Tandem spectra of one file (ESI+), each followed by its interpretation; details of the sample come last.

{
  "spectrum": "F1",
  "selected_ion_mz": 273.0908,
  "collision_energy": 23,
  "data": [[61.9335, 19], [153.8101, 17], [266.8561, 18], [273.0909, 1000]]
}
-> Best ion formula, uncertain: C19H13O2+. Observed at 2.5 min.

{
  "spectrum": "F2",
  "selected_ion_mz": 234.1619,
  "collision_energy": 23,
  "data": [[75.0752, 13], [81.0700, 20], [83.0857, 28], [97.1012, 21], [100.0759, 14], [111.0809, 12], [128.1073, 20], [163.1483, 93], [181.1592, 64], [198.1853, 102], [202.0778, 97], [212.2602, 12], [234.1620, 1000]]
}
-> Best ion formula, uncertain: C12H25ClNO+. This scan alone may not settle the call. Observed at 2.6 min.

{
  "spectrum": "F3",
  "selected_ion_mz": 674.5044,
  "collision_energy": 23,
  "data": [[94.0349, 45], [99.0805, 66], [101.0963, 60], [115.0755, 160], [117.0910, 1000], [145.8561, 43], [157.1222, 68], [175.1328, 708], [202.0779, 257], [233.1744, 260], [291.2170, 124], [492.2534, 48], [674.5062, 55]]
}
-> Tentatively PPG (11), CC(O)COC(C)COC(C)COC(C)COC(C)COC(C)COC(C)COC(C)COC(C)COC(C)COC(C)CO (C33H68O12, [M+NH4]+). Likely class: Organooxygen compounds. (p = 0.70). Observed at 2.6 min.
Possible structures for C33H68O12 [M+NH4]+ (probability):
PPG (11), CC(O)COC(C)COC(C)COC(C)COC(C)COC(C)COC(C)COC(C)COC(C)COC(C)COC(C)CO: 70%
none of these: 30%
Assigned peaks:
99.0805 C6H11O+
101.0963 C6H13O+
115.0755 C6H11O2+
117.0910 C6H13O2+
157.1222 C9H17O2+
175.1328 C9H19O3+
202.0779 C16H10+•
233.1744 C12H25O4+
291.2170 C15H31O5+
674.5062 C33H72NO12+ precursor

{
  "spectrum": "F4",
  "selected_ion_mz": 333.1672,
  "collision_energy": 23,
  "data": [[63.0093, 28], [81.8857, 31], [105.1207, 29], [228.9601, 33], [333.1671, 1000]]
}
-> Best ion formula, uncertain: C17H26NaO5+. This ion alone may not settle the call. Observed at 2.5 min.

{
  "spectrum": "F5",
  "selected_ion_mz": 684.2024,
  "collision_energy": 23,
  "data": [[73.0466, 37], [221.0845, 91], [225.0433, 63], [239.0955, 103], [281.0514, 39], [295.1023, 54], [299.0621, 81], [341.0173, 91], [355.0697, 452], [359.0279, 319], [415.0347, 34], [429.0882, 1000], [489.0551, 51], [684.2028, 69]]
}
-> Reads as siloxane background ion. (p = 0.95). Observed at 2.4 min.

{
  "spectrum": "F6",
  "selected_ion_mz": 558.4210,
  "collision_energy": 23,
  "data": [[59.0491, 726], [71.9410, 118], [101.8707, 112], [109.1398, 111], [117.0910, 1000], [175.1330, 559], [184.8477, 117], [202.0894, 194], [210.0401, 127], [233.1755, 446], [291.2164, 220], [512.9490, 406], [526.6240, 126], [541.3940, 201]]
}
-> [M+NH4]+ of C27H56O10, probably PPG (9), CC(O)COC(C)COC(C)COC(C)COC(C)COC(C)COC(C)COC(C)COC(C)CO. Likely class: Organooxygen compounds. (p = 0.83). Observed at 2.4 min.
Possible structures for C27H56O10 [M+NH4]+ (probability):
PPG (9), CC(O)COC(C)COC(C)COC(C)COC(C)COC(C)COC(C)COC(C)COC(C)CO: 83%
none of these: 17%
Assigned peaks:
59.0491 C3H7O+
117.0910 C6H13O2+
175.1330 C9H19O3+
233.1755 C12H25O4+
291.2164 C15H31O5+
541.3940 C27H57O10+ loss of NH3

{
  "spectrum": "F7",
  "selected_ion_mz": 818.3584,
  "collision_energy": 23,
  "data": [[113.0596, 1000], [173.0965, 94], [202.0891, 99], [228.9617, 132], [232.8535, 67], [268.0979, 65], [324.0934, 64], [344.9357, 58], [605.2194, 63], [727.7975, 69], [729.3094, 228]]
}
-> Best ion formula, uncertain: C41H56NO16+. (p = 0.57). Observed at 2.4 min.
Assigned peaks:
113.0596 C6H9O2+
173.0965 C12H13O+
729.3094 C38H49O14+ loss of C3H7NO2

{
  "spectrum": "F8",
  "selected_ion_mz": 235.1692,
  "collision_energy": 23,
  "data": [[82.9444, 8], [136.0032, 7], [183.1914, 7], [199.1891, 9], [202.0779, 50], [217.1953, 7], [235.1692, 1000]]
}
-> Best ion formula, uncertain: C15H23O2+. This scan alone may not settle the call. Observed at 2.6 min.

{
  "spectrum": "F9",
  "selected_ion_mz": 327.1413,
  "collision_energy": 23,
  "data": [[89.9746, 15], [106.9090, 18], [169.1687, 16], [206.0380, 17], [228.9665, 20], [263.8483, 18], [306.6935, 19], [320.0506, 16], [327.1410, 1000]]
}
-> Best ion formula, uncertain: C14H24NaO7+. This scan alone may not settle the call. Observed at 2.5 min.

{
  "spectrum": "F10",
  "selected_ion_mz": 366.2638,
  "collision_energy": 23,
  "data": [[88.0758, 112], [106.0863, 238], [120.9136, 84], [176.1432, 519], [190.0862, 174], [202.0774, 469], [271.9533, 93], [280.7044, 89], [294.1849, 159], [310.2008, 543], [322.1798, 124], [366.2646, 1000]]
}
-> Mass differences fit C4H8 to 310.2008. Observed at 2.6 min.

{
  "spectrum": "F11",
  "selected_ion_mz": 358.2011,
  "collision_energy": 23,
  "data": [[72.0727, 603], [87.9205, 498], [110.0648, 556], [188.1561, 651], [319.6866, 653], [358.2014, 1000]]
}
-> Best ion formula, uncertain: C21H28NO4+. This scan alone may not settle the call. Observed at 2.4 min.

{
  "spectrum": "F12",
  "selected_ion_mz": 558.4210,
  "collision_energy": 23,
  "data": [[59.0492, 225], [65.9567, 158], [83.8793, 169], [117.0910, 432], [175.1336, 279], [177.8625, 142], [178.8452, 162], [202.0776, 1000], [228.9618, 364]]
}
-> Best ion formula, uncertain: C27H60NO10+. Observed at 2.6 min.

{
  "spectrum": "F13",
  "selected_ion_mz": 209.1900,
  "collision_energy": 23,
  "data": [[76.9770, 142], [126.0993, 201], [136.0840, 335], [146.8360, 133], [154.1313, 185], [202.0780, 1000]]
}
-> Composition C14H25O+; not identified further. This scan alone may not settle the call. Much of the strong signal is not assigned to this ion. Observed at 2.6 min.

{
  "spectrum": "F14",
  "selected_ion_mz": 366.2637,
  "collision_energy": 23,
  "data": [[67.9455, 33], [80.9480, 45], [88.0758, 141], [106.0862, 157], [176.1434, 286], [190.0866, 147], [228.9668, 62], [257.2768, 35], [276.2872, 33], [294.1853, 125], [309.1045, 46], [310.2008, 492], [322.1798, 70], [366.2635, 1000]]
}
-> Best ion formula, uncertain: C21H36NO4+. This scan alone may not settle the call. (p = 0.78). Observed at 2.4 min.
Assigned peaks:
88.0758 C4H10NO+
106.0862 C4H12NO2+
176.1434 C12H18N+
190.0866 C11H12NO2+
310.2008 C17H28NO4+ loss of C4H8
366.2635 C21H36NO4+ precursor

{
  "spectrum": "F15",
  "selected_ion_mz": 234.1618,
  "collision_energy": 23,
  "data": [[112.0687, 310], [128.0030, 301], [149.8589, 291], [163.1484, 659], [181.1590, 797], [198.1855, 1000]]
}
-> Best ion formula, uncertain: C12H25ClNO+. This scan alone may not settle the call. Observed at 2.4 min.

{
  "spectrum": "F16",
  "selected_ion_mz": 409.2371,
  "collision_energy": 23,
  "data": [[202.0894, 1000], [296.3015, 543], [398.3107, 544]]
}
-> Best ion formula, uncertain: C26H33O4+. This scan alone may not settle the call. Observed at 2.5 min.

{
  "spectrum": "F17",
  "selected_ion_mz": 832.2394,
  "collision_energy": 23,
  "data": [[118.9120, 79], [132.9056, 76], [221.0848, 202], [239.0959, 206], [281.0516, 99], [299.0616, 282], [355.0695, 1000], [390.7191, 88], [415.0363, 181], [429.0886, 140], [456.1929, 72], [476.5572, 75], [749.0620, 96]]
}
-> Reads as siloxane background ion. (p = 0.95). Observed at 2.4 min.

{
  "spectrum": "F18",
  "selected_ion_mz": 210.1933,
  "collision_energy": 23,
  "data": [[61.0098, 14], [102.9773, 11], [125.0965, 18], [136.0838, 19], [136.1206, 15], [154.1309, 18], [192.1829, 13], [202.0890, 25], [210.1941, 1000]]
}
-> Composition C14H25O+; not identified further. What was isolated is the M+1 isotope of that ion. Observed at 2.4 min.

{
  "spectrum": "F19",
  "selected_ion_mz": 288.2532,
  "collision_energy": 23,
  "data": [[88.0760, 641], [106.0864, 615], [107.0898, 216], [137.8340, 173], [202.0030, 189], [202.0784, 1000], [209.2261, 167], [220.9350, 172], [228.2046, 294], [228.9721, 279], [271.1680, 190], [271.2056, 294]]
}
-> Composition C16H34NO3+; not identified further. Much of the strong signal is not assigned to this ion. Observed at 2.6 min.

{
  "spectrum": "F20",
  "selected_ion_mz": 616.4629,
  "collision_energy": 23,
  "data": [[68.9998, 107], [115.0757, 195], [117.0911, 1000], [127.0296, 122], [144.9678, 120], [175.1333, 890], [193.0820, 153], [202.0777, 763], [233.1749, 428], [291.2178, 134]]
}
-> Likely PPG (10), CC(O)COC(C)COC(C)COC(C)COC(C)COC(C)COC(C)COC(C)COC(C)COC(C)CO or a close isomer (C30H62O11, [M+NH4]+). Likely class: Organooxygen compounds. (p = 0.89). Observed at 2.6 min.
Possible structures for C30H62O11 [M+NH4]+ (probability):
PPG (10), CC(O)COC(C)COC(C)COC(C)COC(C)COC(C)COC(C)COC(C)COC(C)COC(C)CO: 45%
CC(O)COC(C)COC(C)COC(C)COC(C)COCC(C)OCC(C)OCC(C)OCC(C)OCC(C)O: 10%
none of these: 45%
Assigned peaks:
115.0757 C6H11O2+
117.0911 C6H13O2+
175.1333 C9H19O3+
233.1749 C12H25O4+

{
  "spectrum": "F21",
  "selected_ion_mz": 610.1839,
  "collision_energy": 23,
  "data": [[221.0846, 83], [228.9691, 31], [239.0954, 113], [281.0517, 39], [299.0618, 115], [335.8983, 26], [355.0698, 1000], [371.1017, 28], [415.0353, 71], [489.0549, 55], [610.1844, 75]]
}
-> Reads as siloxane background ion. (p = 0.95). Observed at 2.6 min.

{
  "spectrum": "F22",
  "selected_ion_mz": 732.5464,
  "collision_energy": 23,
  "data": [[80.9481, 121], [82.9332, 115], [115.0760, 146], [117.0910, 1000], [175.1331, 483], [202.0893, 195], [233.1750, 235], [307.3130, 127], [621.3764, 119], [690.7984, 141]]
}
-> Tentatively PPG (12), CC(O)COC(C)COC(C)COC(C)COC(C)COC(C)COC(C)COC(C)COC(C)COC(C)COC(C)COC(C)CO (C36H74O13, [M+NH4]+). Likely class: Organooxygen compounds. (p = 0.66). Observed at 2.5 min.
Possible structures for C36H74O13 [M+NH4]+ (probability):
PPG (12), CC(O)COC(C)COC(C)COC(C)COC(C)COC(C)COC(C)COC(C)COC(C)COC(C)COC(C)COC(C)CO: 66%
none of these: 34%
Assigned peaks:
115.0760 C6H11O2+
117.0910 C6H13O2+
175.1331 C9H19O3+
233.1750 C12H25O4+

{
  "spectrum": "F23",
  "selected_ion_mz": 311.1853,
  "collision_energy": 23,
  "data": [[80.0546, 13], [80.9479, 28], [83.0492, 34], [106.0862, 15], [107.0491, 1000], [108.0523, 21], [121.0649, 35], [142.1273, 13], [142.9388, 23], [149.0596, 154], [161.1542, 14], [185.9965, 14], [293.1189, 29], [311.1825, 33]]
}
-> Formula candidates: C17H27O5+ 0.74. Top candidate: [M+H]+ of C17H26O5. If C17H27O5+: fragment formulas: 149.0596 C9H9O2+, 107.0491 C7H7O+. Observed at 2.5 min.

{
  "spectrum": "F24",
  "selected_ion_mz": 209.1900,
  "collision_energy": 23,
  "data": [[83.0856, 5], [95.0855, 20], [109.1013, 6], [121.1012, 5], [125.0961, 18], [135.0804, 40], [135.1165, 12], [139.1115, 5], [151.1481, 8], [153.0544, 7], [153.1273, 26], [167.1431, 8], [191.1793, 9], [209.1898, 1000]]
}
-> Composition C14H25O+; not identified further. (p = 1.00). Observed at 2.5 min.
Possible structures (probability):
2,4,7,9-Tetramethyl-5-decyne-4,7-diol, CC(C)CC(C)(O)C#CC(C)(O)CC(C)C as [M+H-H2O]+: 30%
1,3a,7,7,7a-pentamethyl-3,4,5,6-tetrahydro-1H-inden-2-one, CC1C(=O)CC2(C)CCCC(C)(C)C12C as [M+H]+: 6%
2-hexyl-4,4-dimethylcyclohex-2-en-1-one, CCCCCCC1=CC(C)(C)CCC1=O as [M+H]+: 3%
3-hexyl-5,5-dimethylcyclohex-2-en-1-one, CCCCCCC1=CC(=O)CC(C)(C)C1 as [M+H]+: 3%
none of these: 58%
Assigned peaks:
83.0856 C6H11+
95.0855 C7H11+
109.1013 C8H13+
121.1012 C9H13+ loss of C5H12O
125.0961 C8H13O+ loss of C6H12
135.1165 C10H15+ loss of C4H10O
139.1115 C9H15O+ loss of C5H10
151.1481 C11H19+ loss of C3H6O
153.1273 C10H17O+ loss of C4H8
167.1431 C11H19O+ loss of C3H6
191.1793 C14H23+ loss of H2O
209.1898 C14H25O+ precursor

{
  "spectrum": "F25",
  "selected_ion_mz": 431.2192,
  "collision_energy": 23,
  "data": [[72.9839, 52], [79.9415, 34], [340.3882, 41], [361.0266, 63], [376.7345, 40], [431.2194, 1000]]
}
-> Best ion formula, uncertain: C26H32NaO4+. This ion alone may not settle the call. Observed at 2.5 min.

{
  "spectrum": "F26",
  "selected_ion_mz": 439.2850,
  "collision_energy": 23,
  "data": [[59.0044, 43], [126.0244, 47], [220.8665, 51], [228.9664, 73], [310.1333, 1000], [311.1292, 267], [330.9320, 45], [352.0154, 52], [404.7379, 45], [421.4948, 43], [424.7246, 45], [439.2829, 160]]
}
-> Formula candidates: C29H35N4+ 0.18. Observed at 2.4 min.

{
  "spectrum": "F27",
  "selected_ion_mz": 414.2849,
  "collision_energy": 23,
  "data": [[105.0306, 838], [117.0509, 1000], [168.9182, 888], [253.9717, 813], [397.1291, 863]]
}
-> Best ion formula, uncertain: C22H40NO6+. This ion alone may not settle the call. Much of the strong signal is not assigned to this ion. Observed at 2.4 min.

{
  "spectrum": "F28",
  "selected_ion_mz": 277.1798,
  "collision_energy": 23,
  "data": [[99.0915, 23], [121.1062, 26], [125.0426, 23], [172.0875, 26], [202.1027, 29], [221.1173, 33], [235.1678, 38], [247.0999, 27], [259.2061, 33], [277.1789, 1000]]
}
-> Composition C17H25O3+; not identified further. This scan alone may not settle the call. Observed at 2.4 min.

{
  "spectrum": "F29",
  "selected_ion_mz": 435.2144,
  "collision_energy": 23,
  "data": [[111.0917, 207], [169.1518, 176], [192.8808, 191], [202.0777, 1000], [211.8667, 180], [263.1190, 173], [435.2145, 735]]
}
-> Best ion formula, uncertain: C22H36KO6+. This ion alone may not settle the call. Observed at 2.6 min.

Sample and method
Sample origin: Homo sapiens
Mass spectrometer: Thermo Orbitrap Exploris 240
Sample metadata: strain: HFF-hTERT fibroblasts; time: 72 hours post infection; treatment: HCMV infection (TB40/E-GFP); material: cultured fibroblast cells; sample source: Primary human fibroblast cells (HFF)
Title: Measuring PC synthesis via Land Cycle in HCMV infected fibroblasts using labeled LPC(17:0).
